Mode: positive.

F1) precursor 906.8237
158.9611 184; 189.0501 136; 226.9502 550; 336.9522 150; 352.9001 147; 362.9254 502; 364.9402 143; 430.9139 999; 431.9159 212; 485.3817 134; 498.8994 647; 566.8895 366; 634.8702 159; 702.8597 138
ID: Likely salt cluster ion: C13H13O26Na14+. A better scan would help confirm this. tR 9.8 min.

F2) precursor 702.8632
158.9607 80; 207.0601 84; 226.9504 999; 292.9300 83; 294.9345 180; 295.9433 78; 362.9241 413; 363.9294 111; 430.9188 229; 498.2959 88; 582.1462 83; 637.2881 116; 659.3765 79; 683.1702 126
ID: Likely salt cluster ion: C7H14O21P2Na9+. A better scan would help confirm this. tR 9.4 min.

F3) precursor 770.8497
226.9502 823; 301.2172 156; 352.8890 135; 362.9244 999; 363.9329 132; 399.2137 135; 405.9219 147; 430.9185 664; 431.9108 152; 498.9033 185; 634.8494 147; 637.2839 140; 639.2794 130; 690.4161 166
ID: Likely salt cluster ion: C11H7O18F6Na10+. A better scan would help confirm this. tR 9.6 min.

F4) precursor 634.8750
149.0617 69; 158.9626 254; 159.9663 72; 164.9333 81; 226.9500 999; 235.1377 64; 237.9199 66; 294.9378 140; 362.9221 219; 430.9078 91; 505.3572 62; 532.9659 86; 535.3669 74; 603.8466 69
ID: Reads as inorganic or metal-containing ion. A better scan would help confirm this. tR 9.6 min.

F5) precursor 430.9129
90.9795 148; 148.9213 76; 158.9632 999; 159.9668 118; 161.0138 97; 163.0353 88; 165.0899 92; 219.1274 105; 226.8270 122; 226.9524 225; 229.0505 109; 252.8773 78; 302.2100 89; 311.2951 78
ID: Reads as inorganic or metal-containing ion. A better scan would help confirm this. tR 10.2 min.

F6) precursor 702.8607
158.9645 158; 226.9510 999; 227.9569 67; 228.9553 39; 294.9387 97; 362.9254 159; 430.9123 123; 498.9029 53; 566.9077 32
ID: Likely salt cluster ion: C7H14O21P2Na9+. A better scan would help confirm this. tR 10.0 min.

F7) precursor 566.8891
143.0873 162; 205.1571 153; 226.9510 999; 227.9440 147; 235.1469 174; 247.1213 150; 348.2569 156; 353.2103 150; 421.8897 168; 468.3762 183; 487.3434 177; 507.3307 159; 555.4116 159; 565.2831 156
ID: Likely salt cluster ion: C8O8F12Na5+. A better scan would help confirm this. tR 8.6 min.

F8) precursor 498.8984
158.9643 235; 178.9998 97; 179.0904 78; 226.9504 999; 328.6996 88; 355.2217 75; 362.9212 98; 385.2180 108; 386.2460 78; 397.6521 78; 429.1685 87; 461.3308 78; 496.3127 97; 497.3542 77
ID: Reads as inorganic or metal-containing ion. A better scan would help confirm this. tR 8.8 min.

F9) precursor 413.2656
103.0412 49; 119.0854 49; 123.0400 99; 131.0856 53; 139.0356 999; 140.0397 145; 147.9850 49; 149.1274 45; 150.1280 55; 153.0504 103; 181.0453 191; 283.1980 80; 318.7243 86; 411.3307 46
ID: Ion formula probably C24H38NaO4+. tR 8.7 min.
Peaks:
- m/z 181.0453 C7H10NaO4+
- m/z 153.0504 C6H10NaO3+
- m/z 139.0356 C5H8NaO3+
- m/z 131.0856 C10H11+
- m/z 123.0400 C5H8NaO2+
- m/z 119.0854 C9H11+

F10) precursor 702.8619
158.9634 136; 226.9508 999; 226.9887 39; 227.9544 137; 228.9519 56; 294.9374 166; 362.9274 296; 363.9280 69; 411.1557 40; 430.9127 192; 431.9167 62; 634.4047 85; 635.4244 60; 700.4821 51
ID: Likely salt cluster ion: C7H14O21P2Na9+. tR 10.5 min.

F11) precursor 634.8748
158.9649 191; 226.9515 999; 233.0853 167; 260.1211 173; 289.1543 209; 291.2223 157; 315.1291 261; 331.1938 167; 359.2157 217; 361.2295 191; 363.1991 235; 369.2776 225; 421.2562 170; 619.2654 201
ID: Reads as inorganic or metal-containing ion. A better scan would help confirm this. tR 8.9 min.

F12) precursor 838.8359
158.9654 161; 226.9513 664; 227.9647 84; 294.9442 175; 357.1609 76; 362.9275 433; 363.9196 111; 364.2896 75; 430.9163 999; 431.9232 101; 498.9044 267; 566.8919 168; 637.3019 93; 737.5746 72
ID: Likely salt cluster ion: C12H8O20F6Na11+. A better scan would help confirm this. tR 10.3 min.

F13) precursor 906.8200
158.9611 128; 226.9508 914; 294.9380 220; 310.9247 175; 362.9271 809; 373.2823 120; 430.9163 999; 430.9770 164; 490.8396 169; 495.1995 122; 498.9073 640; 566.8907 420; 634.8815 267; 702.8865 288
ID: Likely salt cluster ion: C13H13O26Na14+. A better scan would help confirm this. tR 10.4 min.

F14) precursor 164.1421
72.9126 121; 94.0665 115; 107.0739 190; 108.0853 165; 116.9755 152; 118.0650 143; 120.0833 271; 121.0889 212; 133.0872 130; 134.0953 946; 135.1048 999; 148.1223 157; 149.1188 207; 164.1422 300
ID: C11H18N+; most likely C11H17N as [M+H]+. No structure assigned. tR 10.5 min.
Peaks:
- m/z 164.1422 precursor
- m/z 134.0953 C9H12N+
- m/z 94.0665 C6H8N+

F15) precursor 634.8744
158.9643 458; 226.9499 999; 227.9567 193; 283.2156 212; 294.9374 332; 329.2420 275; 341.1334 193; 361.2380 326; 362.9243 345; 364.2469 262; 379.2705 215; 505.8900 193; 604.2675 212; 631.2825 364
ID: Reads as inorganic or metal-containing ion. A better scan would help confirm this. tR 8.9 min.

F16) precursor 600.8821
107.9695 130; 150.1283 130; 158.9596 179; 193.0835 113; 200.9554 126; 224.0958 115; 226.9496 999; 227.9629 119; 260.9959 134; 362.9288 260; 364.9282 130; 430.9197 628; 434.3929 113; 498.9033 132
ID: Reads as inorganic or metal-containing ion. A better scan would help confirm this. tR 10.5 min.

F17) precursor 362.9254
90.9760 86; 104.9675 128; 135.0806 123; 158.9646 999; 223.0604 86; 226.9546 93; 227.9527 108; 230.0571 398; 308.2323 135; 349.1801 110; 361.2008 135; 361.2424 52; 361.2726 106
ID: Reads as inorganic or metal-containing ion. tR 10.2 min.

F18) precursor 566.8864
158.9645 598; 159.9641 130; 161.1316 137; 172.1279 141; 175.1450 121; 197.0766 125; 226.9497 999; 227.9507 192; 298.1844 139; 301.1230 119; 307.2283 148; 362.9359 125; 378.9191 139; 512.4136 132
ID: Reads as inorganic or metal-containing ion. A better scan would help confirm this. tR 9.4 min.

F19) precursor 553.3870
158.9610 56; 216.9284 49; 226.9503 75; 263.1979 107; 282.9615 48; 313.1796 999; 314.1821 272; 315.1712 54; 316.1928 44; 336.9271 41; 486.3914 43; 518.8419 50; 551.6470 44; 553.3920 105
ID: [M+Na]+ of C33H54O5; a weak lead is vitamin e succinate, Cc1c(C)c2c(c(C)c1OC(=O)CCC(=O)O)CCC(C)(CCCC(C)CCCC(C)CCCC(C)C)O2 or something close to it. tR 10.3 min.
Possible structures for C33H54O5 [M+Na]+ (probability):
- 56% vitamin e succinate, Cc1c(C)c2c(c(C)c1OC(=O)CCC(=O)O)CCC(C)(CCCC(C)CCCC(C)CCCC(C)C)O2
- 44% not listed

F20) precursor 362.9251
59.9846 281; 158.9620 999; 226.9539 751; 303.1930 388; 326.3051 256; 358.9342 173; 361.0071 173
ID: Reads as inorganic or metal-containing ion. A better scan would help confirm this. tR 9.1 min.

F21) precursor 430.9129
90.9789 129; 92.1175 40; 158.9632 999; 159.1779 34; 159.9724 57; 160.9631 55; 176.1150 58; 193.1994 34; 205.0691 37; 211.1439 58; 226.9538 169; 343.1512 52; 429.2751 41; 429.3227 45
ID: Likely salt cluster ion: C6H6O12Na7+. tR 9.7 min.

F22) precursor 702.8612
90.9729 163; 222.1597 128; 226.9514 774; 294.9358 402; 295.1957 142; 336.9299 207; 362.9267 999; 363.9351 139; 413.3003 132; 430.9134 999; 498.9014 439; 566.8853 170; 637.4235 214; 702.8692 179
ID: Likely salt cluster ion: C7H14O21P2Na9+. A better scan would help confirm this. tR 9.6 min.

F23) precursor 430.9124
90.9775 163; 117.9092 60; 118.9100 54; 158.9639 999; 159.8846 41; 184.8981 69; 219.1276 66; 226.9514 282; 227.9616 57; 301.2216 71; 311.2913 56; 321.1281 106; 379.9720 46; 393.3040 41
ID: Reads as inorganic or metal-containing ion. tR 10.2 min.

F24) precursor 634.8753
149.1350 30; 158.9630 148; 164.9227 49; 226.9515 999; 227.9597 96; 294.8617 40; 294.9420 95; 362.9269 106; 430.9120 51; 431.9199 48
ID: Reads as inorganic or metal-containing ion. tR 10.2 min.

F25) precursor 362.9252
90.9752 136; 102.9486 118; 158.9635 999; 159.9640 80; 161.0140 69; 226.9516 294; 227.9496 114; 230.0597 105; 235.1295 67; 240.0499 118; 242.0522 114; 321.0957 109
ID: Reads as inorganic or metal-containing ion. tR 10.2 min.

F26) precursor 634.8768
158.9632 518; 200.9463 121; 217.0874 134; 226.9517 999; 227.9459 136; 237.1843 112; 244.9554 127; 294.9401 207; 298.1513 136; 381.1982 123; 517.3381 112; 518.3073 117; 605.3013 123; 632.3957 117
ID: Reads as inorganic or metal-containing ion. A better scan would help confirm this. tR 9.1 min.

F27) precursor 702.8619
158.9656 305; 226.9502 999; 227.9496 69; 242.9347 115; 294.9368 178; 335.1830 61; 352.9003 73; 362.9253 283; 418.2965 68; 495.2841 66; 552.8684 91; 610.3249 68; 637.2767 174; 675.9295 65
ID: Likely salt cluster ion: C7H14O21P2Na9+. A better scan would help confirm this. tR 9.4 min.

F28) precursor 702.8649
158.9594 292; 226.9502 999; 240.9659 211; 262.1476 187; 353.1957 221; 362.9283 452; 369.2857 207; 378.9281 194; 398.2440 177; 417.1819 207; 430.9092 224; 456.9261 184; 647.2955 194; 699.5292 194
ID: Likely salt cluster ion: C7H14O21P2Na9+. A better scan would help confirm this. tR 8.9 min.

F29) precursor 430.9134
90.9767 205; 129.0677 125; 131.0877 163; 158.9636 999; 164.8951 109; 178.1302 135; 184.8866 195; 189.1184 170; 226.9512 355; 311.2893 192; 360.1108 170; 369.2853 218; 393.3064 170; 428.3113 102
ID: Reads as inorganic or metal-containing ion. A better scan would help confirm this. tR 9.2 min.

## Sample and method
Source given for the study: Scleractinia
Mass spectrometer: maXis
Preparation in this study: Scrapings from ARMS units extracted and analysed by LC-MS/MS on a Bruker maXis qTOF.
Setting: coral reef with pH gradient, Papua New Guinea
Method: maXis qTOF LC-MS
Material: ARMS unit scrapings
Title: Papua New Guinea pH gradient ARMS
Keywords: marine, coral, ARMS
MassIVE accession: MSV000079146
